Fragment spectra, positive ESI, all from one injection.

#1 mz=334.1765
large [above 10% of base peak] at m/z 274.1549 [C15H20N3O2+ (C2H4O2 lost)],316.1655 [C17H22N3O3+ (H2O lost)],334.1757 [C17H24N3O4+ precursor].
small [below 10%] at m/z 81.0705 [C6H9+],95.0859 [C7H11+],218.0923 [C11H12N3O2+ (C6H12O2 lost)],275.1581,280.2639,288.1710 [C16H22N3O2+ (CH2O2 lost)],298.2738,316.2842,317.1691.
Interpretation: Tentative composition C17H24N3O4+. (p = 0.54). RT = 3.0 min

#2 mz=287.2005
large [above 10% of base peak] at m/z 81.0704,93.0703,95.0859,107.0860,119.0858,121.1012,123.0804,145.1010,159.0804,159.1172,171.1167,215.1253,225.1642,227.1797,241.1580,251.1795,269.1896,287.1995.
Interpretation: Neutral losses: H2O to 269.1896, 2 H2O to 251.1795, C2H4O2 to 227.1797. By mass alone: 171.1167 C13H15+, 159.1172 C12H15+, 145.1010 C11H13+, 123.0804 C8H11O+, 121.1012 C9H13+, 119.0858 C9H11+, 107.0860 C8H11+, 95.0859 C7H11+, 93.0703 C7H9+, 81.0704 C6H9+. No confident formula. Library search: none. RT = 3.0 min

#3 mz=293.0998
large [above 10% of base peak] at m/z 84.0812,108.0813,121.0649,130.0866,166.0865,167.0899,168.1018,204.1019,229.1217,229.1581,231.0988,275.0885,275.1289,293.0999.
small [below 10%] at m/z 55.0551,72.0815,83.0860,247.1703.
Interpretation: By mass alone: 130.0866 C6H12NO2+, 121.0649 C8H9O+, 108.0813 C7H10N+, 84.0812 C5H10N+, 83.0860 C6H11+, 72.0815 C4H10N+. Possible markers: 84.0812 (lysine or pipecolate immonium). No confident formula. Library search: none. RT = 3.0 min

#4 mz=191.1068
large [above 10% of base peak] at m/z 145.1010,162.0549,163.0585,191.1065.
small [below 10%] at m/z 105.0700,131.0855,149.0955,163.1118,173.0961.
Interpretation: Composition C12H15O2+; not identified further. Much of the strong signal is not assigned to this ion. RT = 3.0 min

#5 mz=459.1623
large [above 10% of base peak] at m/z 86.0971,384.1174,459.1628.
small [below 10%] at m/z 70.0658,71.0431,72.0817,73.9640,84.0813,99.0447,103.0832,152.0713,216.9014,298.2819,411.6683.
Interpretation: By mass alone: 152.0713 C8H10NO2+, 99.0447 C5H7O2+, 86.0971 C5H12N+, 84.0813 C5H10N+, 70.0658 C4H8N+. Possible markers: 86.0971 (leucine or isoleucine immonium), 84.0813 (lysine or pipecolate immonium), 70.0658 (proline immonium). No confident formula. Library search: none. RT = 3.0 min

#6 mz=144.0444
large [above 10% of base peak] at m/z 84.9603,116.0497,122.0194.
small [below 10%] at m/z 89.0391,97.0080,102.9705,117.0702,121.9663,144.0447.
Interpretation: Tentative composition C9H6NO+. A better scan would help confirm this. Much of the strong signal is not assigned to this ion. RT = 3.1 min

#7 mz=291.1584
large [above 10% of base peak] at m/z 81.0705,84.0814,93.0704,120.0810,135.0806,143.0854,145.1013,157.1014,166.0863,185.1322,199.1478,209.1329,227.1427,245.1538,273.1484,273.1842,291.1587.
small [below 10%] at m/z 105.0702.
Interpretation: Neutral losses: H2O to 273.1484, CH2O2 to 245.1538, CH2O2 + H2O to 227.1427, C6H10O4 to 145.1013. By mass alone: 157.1014 C12H13+, 145.1013 C11H13+, 143.0854 C11H11+, 135.0806 C9H11O+, 120.0810 C8H10N+, 105.0702 C8H9+, 93.0704 C7H9+, 84.0814 C5H10N+, 81.0705 C6H9+. No confident formula. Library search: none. RT = 3.1 min

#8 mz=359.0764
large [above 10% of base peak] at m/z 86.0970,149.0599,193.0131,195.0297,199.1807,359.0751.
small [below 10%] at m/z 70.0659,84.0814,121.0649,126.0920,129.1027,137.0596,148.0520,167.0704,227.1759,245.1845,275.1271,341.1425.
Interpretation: By mass alone: 129.1027 C6H13N2O+, 126.0920 C7H12NO+, 121.0649 C8H9O+, 86.0970 C5H12N+, 84.0814 C5H10N+. Possible markers: 86.0970 (leucine or isoleucine immonium). No confident formula. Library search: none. RT = 3.1 min

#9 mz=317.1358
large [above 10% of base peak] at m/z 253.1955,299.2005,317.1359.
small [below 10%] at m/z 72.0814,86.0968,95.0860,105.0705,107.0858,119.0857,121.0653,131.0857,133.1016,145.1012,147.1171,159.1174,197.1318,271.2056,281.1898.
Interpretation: By mass alone: 159.1174 C12H15+, 147.1171 C11H15+, 145.1012 C11H13+, 133.1016 C10H13+, 131.0857 C10H11+, 121.0653 C8H9O+, 119.0857 C9H11+, 107.0858 C8H11+, 105.0705 C8H9+, 95.0860 C7H11+, 86.0968 C5H12N+, 72.0814 C4H10N+. Possible markers: 86.0968 (leucine or isoleucine immonium). No confident formula. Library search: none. RT = 3.1 min

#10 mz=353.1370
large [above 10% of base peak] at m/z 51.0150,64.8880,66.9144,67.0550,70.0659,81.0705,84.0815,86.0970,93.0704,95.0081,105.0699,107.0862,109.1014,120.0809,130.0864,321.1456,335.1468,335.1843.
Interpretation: By mass alone: 130.0864 C6H12NO2+, 120.0809 C8H10N+, 109.1014 C8H13+, 107.0862 C8H11+, 105.0699 C8H9+, 93.0704 C7H9+, 86.0970 C5H12N+, 84.0815 C5H10N+, 81.0705 C6H9+, 70.0659 C4H8N+. Possible markers: 120.0809 (phenylalanine immonium), 86.0970 (leucine or isoleucine immonium), 84.0815 (lysine or pipecolate immonium). Tentative formulas, best first: C13H25N2O7S+ (64% of fragment height). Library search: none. RT = 3.1 min

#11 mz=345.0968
large [above 10% of base peak] at m/z 107.0495 [C7H7O+],123.0443 [C7H7O2+],135.0441 [C8H7O2+],137.0599 [C8H9O2+],139.0392 [C7H7O3+],151.0388 [C8H7O3+ (C10H10O4 lost)],163.0390 [C9H7O3+ (C9H10O4 lost)],169.0499 [C8H9O4+ (C10H8O3 lost)],179.0342 [C9H7O4+ (C9H10O3 lost)],181.0498 [C9H9O4+ (C9H8O3 lost)],209.0441 [C10H9O5+ (C8H8O2 lost)],211.0583,257.0817 [C15H13O4+ (C3H4O3 lost)],285.0750,303.0856,304.0896,345.0975 [C18H17O7+ precursor].
small [below 10%] at m/z 60.0451.
Interpretation: Composition C18H17O7+; not identified further. (p = 0.99). RT = 3.1 min

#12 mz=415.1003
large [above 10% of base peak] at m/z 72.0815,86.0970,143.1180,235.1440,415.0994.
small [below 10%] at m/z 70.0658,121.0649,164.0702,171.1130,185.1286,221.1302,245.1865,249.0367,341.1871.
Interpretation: By mass alone: 171.1130 C8H15N2O2+, 143.1180 C7H15N2O+, 121.0649 C8H9O+, 86.0970 C5H12N+, 72.0815 C4H10N+, 70.0658 C4H8N+. Possible markers: 86.0970 (leucine or isoleucine immonium). No confident formula. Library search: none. RT = 3.1 min

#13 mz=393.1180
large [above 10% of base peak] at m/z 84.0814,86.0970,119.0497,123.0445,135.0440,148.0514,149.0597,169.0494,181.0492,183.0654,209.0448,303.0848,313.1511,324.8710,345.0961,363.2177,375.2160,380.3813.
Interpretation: By mass alone: 123.0445 C7H7O2+, 86.0970 C5H12N+, 84.0814 C5H10N+. Possible markers: 86.0970 (leucine or isoleucine immonium), 84.0814 (lysine or pipecolate immonium). No confident formula. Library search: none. RT = 3.1 min

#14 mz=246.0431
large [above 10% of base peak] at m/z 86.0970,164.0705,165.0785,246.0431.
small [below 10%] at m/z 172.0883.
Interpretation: Tentative formulas, best first: C9H12NO5S+ (57% of fragment height). Top candidate: [M+H]+ of C9H11NO5S. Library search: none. RT = 3.1 min

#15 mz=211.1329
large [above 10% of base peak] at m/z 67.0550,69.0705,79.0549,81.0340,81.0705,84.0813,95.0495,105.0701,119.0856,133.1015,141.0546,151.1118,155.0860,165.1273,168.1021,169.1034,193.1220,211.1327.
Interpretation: Neutral losses: H2O to 193.1220, CH2O2 to 165.1273, C2H4O2 to 151.1118. By mass alone: 165.1273 C11H17O+, 151.1118 C10H15O+, 141.0546 C7H9O3+, 133.1015 C10H13+, 119.0856 C9H11+, 105.0701 C8H9+, 95.0495 C6H7O+, 81.0705 C6H9+, 81.0340 C5H5O+, 79.0549 C6H7+, 69.0705 C5H9+. No confident formula. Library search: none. RT = 3.1 min

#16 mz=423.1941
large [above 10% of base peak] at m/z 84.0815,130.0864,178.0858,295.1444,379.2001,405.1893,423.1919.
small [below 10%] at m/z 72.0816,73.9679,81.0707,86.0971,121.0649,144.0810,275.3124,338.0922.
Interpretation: Tentative formulas, best first: C24H28ClN4O+ (61% of fragment height). Top candidate: [M+H]+ of C24H27ClN4O. Under C24H28ClN4O+: main product ions: 144.0810 C10H10N+, 121.0649 C8H9O+, 86.0971 C5H12N+, 84.0815 C5H10N+, 81.0707 C6H9+, 72.0816 C4H10N+. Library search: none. RT = 3.1 min

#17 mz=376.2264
large [above 10% of base peak] at m/z 84.0814 [C5H10N+],86.0970 [C5H12N+],104.0533 [C4H10NS+],172.1155 [C9H18NS+],217.1369 [C10H21N2OS+ (C7H13NO3 lost)],245.1319 [C11H21N2O2S+ (C6H13NO2 lost)],245.1856 [C12H25N2O3+ (C5H9NOS lost)].
small [below 10%] at m/z 56.0503 [C3H6N+],61.0114 [C2H5S+],70.0658 [C4H8N+],98.0969 [C6H12N+],130.0867 [C6H12NO2+],218.1405.
Interpretation: C17H34N3O4S+; most likely C17H33N3O4S as [M+H]+. No structure assigned. Class: Carboxylic acids and derivatives. A better scan would help confirm this. (p = 0.90). RT = 3.1 min

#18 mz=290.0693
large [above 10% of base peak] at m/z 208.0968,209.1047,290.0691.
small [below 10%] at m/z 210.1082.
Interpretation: Tentative formulas, best first: C11H16NO6S+ (91% of fragment height). Top candidate: [M+H]+ of C11H15NO6S. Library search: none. RT = 3.1 min

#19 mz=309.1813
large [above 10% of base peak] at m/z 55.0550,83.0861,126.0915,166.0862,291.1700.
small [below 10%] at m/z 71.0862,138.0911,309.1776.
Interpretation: Tentative composition C19H26NaO2+. Another ion of the same compound would help confirm this. Much of the strong signal is not assigned to this ion. RT = 3.1 min

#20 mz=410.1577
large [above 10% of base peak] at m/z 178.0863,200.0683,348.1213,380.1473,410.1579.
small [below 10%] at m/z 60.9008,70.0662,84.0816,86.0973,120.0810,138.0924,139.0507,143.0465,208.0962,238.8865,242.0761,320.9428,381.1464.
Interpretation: Neutral losses: CH2O to 380.1473. By mass alone: 139.0507 C6H7N2O2+, 120.0810 C8H10N+. No confident formula. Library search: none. RT = 3.1 min

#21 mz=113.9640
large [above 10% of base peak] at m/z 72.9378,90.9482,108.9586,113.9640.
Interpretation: Reads as iron adduct ion (FeC2H4NO+). (p = 0.97). RT = 3.1 min

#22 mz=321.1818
large [above 10% of base peak] at m/z 83.0862 [C6H11+],126.0915 [C7H12NO+ (C10H13NO3 lost)],178.0863 [C10H12NO2+ (C7H13NO2 lost)],196.0968 [C10H14NO3+ (C7H11NO lost)],321.1809 [C17H25N2O4+ precursor].
small [below 10%] at m/z 55.0551 [C4H7+],108.0812 [C7H10N+],136.0759 [C8H10NO+ (C9H15NO3 lost)],197.1004,261.1598 [C15H21N2O2+ (C2H4O2 lost)],303.1693.
Interpretation: Tentative composition C17H25N2O4+. (p = 0.81). RT = 3.2 min

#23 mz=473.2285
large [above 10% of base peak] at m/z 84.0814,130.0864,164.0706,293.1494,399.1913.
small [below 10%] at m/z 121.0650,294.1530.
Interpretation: By mass alone: 130.0864 C6H12NO2+, 121.0650 C8H9O+, 84.0814 C5H10N+. Possible markers: 84.0814 (lysine or pipecolate immonium). Tentative formulas, best first: C25H33N2O7+ (86% of fragment height). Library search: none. RT = 3.2 min

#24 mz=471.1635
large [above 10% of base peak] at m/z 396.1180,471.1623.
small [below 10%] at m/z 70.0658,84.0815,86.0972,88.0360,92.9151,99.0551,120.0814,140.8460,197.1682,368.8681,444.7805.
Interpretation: By mass alone: 120.0814 C8H10N+, 99.0551 C4H7N2O+, 86.0972 C5H12N+, 84.0815 C5H10N+, 70.0658 C4H8N+. Possible markers: 120.0814 (phenylalanine immonium), 86.0972 (leucine or isoleucine immonium), 84.0815 (lysine or pipecolate immonium). No confident formula. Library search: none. RT = 3.2 min

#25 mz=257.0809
large [above 10% of base peak] at m/z 163.0389 [C9H7O3+ (C6H6O lost)],229.0859 [C14H13O3+ (CO lost)],257.0805 [C15H13O4+ precursor].
small [below 10%] at m/z 84.0812,135.0438 [C8H7O2+ (C7H6O2 lost)],140.0685,230.0888.
Interpretation: C15H13O4+; most likely C15H12O4 as [M+H]+. No structure assigned. (p = 0.71). RT = 3.2 min

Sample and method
Source: Rattus norvegicus
Mass spectrometer: Q Exactive
Preparation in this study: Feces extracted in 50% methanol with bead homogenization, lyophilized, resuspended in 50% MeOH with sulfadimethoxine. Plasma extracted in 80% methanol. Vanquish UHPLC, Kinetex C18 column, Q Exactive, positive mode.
Sample: method: C18 reverse phase, positive mode, Q Exactive; treatment: prebiotic diet (GOS and polydextrose); strain: Sprague Dawley; time: time point 2; material: feces; latitude and longitude as deposited: 42.06 N, 87.67 W; extract: methanol-water methanol-water (1:1)
Data set: ONR Primary - Stool and Plasma
Tags: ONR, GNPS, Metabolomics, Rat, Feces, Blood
